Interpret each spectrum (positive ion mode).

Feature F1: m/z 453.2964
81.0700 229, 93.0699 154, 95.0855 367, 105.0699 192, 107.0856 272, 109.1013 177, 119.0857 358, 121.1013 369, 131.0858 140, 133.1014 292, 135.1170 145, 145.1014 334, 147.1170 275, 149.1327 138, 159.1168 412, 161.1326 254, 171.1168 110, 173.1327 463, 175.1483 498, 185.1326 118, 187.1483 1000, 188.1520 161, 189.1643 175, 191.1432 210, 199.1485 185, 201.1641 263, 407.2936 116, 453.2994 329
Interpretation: Tentative composition C29H41O4+. Another ion of the same compound would help confirm this. Confidence 0.88. Eluted at 4.1 min.
Peak formulas, by exact mass: 453.2994 C29H41O4+ precursor; 407.2936 C28H39O2+ (loss of CH2O2); 201.1641 C15H21+; 199.1485 C15H19+; 191.1432 C13H19O+; 189.1643 C14H21+; 187.1483 C14H19+; 185.1326 C14H17+; 175.1483 C13H19+; 173.1327 C13H17+; 171.1168 C13H15+; 161.1326 C12H17+; 159.1168 C12H15+; 149.1327 C11H17+; 147.1170 C11H15+; 145.1014 C11H13+; 135.1170 C10H15+; 133.1014 C10H13+; 131.0858 C10H11+; 119.0857 C9H11+; 109.1013 C8H13+; 107.0856 C8H11+; 105.0699 C8H9+; 95.0855 C7H11+; 93.0699 C7H9+; 81.0700 C6H9+

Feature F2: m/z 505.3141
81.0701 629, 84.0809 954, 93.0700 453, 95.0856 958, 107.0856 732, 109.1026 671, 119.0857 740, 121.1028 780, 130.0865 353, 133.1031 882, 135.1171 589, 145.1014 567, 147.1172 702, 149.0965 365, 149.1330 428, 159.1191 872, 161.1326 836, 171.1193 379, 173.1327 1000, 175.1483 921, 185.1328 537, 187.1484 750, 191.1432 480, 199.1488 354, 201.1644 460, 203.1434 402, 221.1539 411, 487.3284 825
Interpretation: Small ions: 173.1327 C13H17+, 161.1326 C12H17+, 149.1330 C11H17+, 147.1172 C11H15+, 145.1014 C11H13+, 135.1171 C10H15+, 119.0857 C9H11+, 109.1026 C8H13+, 107.0856 C8H11+, 95.0856 C7H11+, 93.0700 C7H9+, 84.0809 C5H10N+, 81.0701 C6H9+. Eluted at 4.3 min.

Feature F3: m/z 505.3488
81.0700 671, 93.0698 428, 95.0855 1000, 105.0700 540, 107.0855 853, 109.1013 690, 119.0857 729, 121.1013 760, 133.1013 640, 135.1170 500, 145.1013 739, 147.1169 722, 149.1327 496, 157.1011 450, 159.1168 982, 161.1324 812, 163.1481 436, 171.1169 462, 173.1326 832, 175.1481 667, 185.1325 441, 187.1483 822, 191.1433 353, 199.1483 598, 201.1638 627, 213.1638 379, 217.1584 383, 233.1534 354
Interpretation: Likely formula C30H48O6 ([M+H]+, ion C30H49O6+). This scan alone may not settle the call. Confidence 0.73. Eluted at 4.2 min.
Peak formulas, by exact mass: 233.1534 C15H21O2+; 217.1584 C15H21O+; 213.1638 C16H21+; 201.1638 C15H21+; 199.1483 C15H19+; 191.1433 C13H19O+; 187.1483 C14H19+; 185.1325 C14H17+; 175.1481 C13H19+; 173.1326 C13H17+; 171.1169 C13H15+; 163.1481 C12H19+; 161.1324 C12H17+; 159.1168 C12H15+; 157.1011 C12H13+; 149.1327 C11H17+; 147.1169 C11H15+; 145.1013 C11H13+; 135.1170 C10H15+; 133.1013 C10H13+; 119.0857 C9H11+; 109.1013 C8H13+; 107.0855 C8H11+; 105.0700 C8H9+; 95.0855 C7H11+; 93.0698 C7H9+; 81.0700 C6H9+

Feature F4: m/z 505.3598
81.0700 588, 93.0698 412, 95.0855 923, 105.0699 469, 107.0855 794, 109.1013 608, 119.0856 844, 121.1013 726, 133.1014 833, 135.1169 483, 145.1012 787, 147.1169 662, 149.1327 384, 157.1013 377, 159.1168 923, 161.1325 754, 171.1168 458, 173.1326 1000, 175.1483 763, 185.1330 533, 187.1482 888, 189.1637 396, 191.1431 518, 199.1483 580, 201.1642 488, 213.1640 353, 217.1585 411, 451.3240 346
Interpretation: Small ions: 173.1326 C13H17+, 171.1168 C13H15+, 161.1325 C12H17+, 159.1168 C12H15+, 157.1013 C12H13+, 149.1327 C11H17+, 147.1169 C11H15+, 145.1012 C11H13+, 135.1169 C10H15+, 133.1014 C10H13+, 119.0856 C9H11+, 109.1013 C8H13+, 107.0855 C8H11+, 105.0699 C8H9+, 95.0855 C7H11+, 93.0698 C7H9+, 81.0700 C6H9+. Eluted at 4.2 min.

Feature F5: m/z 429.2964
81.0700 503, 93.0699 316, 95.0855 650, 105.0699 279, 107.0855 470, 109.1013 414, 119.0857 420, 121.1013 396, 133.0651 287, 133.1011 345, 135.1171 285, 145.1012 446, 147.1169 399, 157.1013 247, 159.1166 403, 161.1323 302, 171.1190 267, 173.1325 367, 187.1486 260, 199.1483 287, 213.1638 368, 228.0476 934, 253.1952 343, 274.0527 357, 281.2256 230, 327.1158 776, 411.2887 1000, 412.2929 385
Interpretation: Neutral losses: H2O to 411.2887. Small ions: 173.1325 C13H17+, 161.1323 C12H17+, 159.1166 C12H15+, 157.1013 C12H13+, 147.1169 C11H15+, 145.1012 C11H13+, 135.1171 C10H15+, 133.1011 C10H13+, 119.0857 C9H11+, 109.1013 C8H13+, 107.0855 C8H11+, 105.0699 C8H9+, 95.0855 C7H11+, 93.0699 C7H9+, 81.0700 C6H9+. Eluted at 4.2 min.

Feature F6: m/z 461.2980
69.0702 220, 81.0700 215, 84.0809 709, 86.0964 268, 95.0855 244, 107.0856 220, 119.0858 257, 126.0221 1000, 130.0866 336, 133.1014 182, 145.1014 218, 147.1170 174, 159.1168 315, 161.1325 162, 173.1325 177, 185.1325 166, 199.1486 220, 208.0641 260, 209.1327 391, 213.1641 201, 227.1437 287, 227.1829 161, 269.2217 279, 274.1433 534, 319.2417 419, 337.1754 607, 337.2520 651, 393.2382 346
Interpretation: Likely formula C26H40N2O5 ([M+H]+, ion C26H41N2O5+). This scan alone may not settle the call. Confidence 0.80. Eluted at 4.1 min.
Peak formulas, by exact mass: 393.2382 C21H33N2O5+ (loss of C5H8); 337.2520 C24H33O+; 337.1754 C17H25N2O5+; 319.2417 C24H31+; 274.1433 C16H20NO3+; 269.2217 C15H29N2O2+; 227.1437 C16H19O+; 213.1641 C16H21+; 209.1327 C16H17+; 199.1486 C15H19+; 185.1325 C14H17+; 173.1325 C13H17+; 161.1325 C12H17+; 159.1168 C12H15+; 147.1170 C11H15+; 145.1014 C11H13+; 133.1014 C10H13+; 130.0866 C6H12NO2+; 119.0858 C9H11+; 107.0856 C8H11+; 95.0855 C7H11+; 86.0964 C5H12N+; 84.0809 C5H10N+; 81.0700 C6H9+; 69.0702 C5H9+

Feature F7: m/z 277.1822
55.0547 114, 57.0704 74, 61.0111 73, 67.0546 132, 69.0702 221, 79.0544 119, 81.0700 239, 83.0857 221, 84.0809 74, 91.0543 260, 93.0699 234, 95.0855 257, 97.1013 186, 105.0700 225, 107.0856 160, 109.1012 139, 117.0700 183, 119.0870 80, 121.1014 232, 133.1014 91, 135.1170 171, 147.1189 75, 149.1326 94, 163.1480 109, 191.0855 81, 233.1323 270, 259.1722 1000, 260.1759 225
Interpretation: Likely formula C17H24O3 ([M+H]+, ion C17H25O3+). This scan alone may not settle the call. Confidence 0.80. Eluted at 4.2 min.
Chance of each structure for C17H24O3 [M+H]+: 13-Keto-8(14)-Podocarpen-18-oic acid, CC1(C(=O)O)CCCC2(C)C3CCC(=O)C=C3CCC12: 0.48; none of these: 0.52
Peak formulas, by exact mass: 163.1480 C12H19+; 149.1326 C11H17+; 135.1170 C10H15+; 133.1014 C10H13+; 117.0700 C9H9+; 109.1012 C8H13+; 107.0856 C8H11+; 105.0700 C8H9+; 97.1013 C7H13+; 95.0855 C7H11+; 93.0699 C7H9+; 91.0543 C7H7+; 83.0857 C6H11+; 81.0700 C6H9+; 79.0544 C6H7+; 69.0702 C5H9+; 67.0546 C5H7+; 57.0704 C4H9+; 55.0547 C4H7+

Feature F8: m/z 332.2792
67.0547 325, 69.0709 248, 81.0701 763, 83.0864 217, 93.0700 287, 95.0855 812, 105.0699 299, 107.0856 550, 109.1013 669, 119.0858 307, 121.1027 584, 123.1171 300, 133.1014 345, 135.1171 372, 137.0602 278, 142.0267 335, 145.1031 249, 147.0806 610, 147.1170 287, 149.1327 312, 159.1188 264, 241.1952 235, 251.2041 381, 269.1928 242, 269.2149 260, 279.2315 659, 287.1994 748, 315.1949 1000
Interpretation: Tentative composition C18H38NO4+. Confidence 0.56. Eluted at 4.1 min.
Peak formulas, by exact mass: 279.2315 C18H31O2+ (loss of 2 H2O + NH3); 149.1327 C11H17+; 147.1170 C11H15+; 147.0806 C10H11O+; 137.0602 C8H9O2+; 135.1171 C10H15+; 133.1014 C10H13+; 123.1171 C9H15+; 119.0858 C9H11+; 109.1013 C8H13+; 107.0856 C8H11+; 105.0699 C8H9+; 95.0855 C7H11+; 93.0700 C7H9+; 83.0864 C6H11+; 81.0701 C6H9+; 69.0709 C5H9+; 67.0547 C5H7+

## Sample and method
Sample origin: Mus musculus
Mass spectrometer: Q-Exactive
Preparation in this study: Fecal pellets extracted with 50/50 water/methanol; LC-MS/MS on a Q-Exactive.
Sample metadata: medium: high-fat diet; genotype: LDLR knockout; setting: On counter; dose: 8 weeks; extract: 50/50 water/methanol; treatment: room air control; latitude and longitude as deposited: 32.84 N, 117.26 W; material: feces; cage: 4; time: collection 1
Title: Mouse Fecal Metabolites
Tags: Mouse, Fecal, Feces
Accession: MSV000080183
